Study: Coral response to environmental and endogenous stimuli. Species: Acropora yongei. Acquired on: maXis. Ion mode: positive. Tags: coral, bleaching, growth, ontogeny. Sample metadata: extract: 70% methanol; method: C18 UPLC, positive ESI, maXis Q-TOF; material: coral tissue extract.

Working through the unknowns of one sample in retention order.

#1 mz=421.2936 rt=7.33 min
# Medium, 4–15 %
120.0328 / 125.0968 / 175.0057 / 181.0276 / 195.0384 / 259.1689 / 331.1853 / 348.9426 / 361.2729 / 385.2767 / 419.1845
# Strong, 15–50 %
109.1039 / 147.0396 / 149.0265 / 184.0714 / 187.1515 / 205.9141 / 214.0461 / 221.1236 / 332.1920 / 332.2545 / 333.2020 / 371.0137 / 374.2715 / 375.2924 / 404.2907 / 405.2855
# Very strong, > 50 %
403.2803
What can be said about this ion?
Tentative composition C25H41O5+. A better scan would help confirm this. Some main peaks are unassigned, so the spectrum may be mixed.

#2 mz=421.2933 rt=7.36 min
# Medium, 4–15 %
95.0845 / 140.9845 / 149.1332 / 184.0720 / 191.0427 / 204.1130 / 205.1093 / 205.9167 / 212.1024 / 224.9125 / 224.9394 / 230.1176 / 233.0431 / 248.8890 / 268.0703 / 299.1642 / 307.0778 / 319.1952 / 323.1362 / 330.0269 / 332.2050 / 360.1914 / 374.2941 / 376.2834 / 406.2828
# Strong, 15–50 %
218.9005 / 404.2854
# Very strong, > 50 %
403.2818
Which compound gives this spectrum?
Peaks explained: 403.2818 C25H39O4+, 205.1093 C9H17O5+, 149.1332 C11H17+, 95.0845 C7H11+. Tentative composition C25H41O5+. Some main peaks are unassigned, so the spectrum may be mixed.

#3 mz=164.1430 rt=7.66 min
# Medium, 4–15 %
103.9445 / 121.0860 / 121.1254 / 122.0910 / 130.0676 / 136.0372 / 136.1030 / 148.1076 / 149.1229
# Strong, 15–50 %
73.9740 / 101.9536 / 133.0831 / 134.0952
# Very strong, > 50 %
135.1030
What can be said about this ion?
Tentative composition C11H18N+. Some main peaks are unassigned, so the spectrum may be mixed.

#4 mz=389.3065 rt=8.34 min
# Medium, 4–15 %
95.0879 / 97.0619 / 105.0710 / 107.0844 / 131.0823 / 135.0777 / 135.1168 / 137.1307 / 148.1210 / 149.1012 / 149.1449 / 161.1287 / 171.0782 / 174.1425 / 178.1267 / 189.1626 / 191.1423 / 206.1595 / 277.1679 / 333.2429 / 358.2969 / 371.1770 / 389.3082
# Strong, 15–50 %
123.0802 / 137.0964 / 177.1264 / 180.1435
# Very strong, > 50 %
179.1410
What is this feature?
Tentative composition C25H41O3+. A better scan would help confirm this.

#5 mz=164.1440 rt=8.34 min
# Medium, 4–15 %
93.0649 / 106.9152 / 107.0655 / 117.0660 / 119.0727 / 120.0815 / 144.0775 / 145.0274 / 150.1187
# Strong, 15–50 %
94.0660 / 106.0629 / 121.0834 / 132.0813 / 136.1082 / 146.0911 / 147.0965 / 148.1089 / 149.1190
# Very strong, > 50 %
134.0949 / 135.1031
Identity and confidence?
Ion C11H18N+, likely [M+H]+ of C11H17N; structure open. A better scan would help confirm this.

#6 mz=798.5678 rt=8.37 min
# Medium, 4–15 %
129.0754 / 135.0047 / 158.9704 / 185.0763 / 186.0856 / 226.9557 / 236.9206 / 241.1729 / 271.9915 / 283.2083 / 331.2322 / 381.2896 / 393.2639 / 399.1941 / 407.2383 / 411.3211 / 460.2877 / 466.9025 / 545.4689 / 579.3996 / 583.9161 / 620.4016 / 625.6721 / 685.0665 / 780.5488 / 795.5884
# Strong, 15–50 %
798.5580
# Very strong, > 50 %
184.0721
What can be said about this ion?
Tentative composition C44H81NO9P+.

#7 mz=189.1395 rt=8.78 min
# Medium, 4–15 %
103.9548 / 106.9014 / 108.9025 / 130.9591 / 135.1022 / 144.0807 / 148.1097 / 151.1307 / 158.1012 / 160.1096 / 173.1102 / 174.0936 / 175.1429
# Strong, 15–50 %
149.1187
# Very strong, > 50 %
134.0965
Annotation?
Ion C12H17N2+, likely [M+H]+ of C12H16N2; structure open. A better scan would help confirm this.

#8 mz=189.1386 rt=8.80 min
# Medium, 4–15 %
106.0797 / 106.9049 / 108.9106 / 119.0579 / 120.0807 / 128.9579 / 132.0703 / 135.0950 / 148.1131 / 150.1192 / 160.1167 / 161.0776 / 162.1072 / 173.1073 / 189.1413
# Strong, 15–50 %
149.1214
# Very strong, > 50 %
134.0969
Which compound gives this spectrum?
Fragments: 173.1073 C11H13N2+, 148.1131 C10H14N+, 134.0969 C9H12N+, 120.0807 C8H10N+. Ion C12H17N2+, likely [M+H]+ of C12H16N2; structure open.

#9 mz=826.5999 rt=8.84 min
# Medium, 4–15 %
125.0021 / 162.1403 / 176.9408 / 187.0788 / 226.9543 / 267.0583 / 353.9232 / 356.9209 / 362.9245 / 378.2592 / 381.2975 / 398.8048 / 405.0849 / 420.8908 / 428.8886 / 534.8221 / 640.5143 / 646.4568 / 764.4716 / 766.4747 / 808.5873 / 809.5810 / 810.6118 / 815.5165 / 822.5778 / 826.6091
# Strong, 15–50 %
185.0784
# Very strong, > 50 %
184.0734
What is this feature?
Probably PC 38:4;O, C46H84NO9P, as [M+H]+.

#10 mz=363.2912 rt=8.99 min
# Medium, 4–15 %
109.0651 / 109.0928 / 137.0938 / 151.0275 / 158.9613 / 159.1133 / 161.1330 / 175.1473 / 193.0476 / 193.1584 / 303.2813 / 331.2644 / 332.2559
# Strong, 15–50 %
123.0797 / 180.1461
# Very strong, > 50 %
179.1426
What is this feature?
Tentative composition C23H39O3+. A better scan would help confirm this.

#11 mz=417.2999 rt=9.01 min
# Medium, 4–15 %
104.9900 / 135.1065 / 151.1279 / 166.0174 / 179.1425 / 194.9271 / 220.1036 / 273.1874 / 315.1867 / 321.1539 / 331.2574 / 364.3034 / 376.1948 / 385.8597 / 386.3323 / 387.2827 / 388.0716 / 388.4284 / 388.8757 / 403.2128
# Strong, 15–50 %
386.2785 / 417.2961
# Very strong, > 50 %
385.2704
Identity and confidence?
Ion C24H42NaO4+, likely [M+Na]+ of C24H42O4; structure open. A better scan would help confirm this.

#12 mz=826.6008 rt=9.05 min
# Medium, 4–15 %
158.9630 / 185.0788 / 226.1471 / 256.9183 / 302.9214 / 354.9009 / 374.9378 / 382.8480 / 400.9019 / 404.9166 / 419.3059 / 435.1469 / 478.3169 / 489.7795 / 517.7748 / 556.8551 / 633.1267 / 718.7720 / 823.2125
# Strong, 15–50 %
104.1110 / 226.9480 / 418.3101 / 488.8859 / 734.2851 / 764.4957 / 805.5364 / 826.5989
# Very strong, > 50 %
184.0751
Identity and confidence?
Tentative composition C46H85NO9P+. A better scan would help confirm this. Some main peaks are unassigned, so the spectrum may be mixed.

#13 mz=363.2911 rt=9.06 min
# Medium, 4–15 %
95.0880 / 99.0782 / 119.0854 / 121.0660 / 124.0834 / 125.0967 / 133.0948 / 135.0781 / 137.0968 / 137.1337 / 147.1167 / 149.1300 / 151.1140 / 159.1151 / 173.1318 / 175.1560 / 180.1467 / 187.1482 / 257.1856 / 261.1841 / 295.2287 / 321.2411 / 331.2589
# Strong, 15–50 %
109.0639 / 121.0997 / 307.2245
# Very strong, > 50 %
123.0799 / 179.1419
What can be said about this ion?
Tentative composition C23H39O3+. A better scan would help confirm this.

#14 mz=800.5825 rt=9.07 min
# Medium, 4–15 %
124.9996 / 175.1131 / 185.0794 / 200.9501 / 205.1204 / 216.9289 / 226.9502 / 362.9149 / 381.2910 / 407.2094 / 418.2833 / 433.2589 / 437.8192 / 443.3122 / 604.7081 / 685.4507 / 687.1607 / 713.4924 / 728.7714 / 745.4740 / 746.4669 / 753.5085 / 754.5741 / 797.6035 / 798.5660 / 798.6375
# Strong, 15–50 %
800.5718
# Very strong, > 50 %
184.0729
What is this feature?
Fragments: 205.1204 C13H17O2+, 185.0794 C9H13O4+, 184.0729 C5H15NO4P+, 124.9996 C2H6O4P+. Tentatively the lipid PC O-36:4;O2 (C44H82NO9P, [M+H]+).

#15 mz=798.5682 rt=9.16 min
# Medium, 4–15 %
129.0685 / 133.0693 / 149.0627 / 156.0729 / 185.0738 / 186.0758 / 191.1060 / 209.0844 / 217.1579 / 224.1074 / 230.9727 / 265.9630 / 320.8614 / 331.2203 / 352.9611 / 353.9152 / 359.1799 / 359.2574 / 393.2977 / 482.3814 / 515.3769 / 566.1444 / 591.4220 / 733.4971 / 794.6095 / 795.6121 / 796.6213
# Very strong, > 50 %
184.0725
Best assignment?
Tentative composition C44H81NO9P+.

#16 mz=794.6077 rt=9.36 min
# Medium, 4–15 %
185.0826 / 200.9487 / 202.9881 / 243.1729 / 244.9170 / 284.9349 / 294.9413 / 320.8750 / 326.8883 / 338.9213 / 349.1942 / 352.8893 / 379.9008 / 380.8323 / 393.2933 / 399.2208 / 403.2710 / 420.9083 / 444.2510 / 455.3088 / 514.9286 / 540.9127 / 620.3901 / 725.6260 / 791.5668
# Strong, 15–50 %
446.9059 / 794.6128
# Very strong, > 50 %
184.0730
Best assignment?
Peaks explained: 444.2510 C22H39NO6P+, 243.1729 C17H23O+, 185.0826 C9H13O4+, 184.0730 C5H15NO4P+. Tentatively the lipid PC O-38:5 (C46H84NO7P, [M+H]+).

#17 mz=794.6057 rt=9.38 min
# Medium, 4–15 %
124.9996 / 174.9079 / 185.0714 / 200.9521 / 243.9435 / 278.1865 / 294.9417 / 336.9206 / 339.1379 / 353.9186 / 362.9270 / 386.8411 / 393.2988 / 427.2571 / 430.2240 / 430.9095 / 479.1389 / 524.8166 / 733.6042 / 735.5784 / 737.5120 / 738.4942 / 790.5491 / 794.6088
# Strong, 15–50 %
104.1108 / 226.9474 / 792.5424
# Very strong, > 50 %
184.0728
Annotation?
Probably PC O-38:5, C46H84NO7P, as [M+H]+. Some main peaks are unassigned, so the spectrum may be mixed.

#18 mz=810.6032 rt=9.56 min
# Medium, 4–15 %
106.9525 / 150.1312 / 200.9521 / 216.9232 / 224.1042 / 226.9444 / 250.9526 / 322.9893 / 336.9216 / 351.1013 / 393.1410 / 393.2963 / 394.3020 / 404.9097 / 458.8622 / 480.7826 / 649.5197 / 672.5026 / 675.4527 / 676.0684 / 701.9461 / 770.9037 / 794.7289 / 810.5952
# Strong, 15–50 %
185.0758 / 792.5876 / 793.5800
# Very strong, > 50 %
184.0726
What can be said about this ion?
Probably PC 38:4, C46H84NO8P, as [M+H]+.

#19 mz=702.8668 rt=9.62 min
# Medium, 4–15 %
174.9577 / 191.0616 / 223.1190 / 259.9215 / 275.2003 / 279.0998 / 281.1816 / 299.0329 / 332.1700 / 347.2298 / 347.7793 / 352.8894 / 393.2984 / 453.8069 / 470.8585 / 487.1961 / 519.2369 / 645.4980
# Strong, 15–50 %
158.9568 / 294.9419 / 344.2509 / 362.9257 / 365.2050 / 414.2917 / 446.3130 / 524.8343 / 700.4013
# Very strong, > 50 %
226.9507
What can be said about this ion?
Likely salt cluster ion: C7H14O21P2Na9+. A better scan would help confirm this.
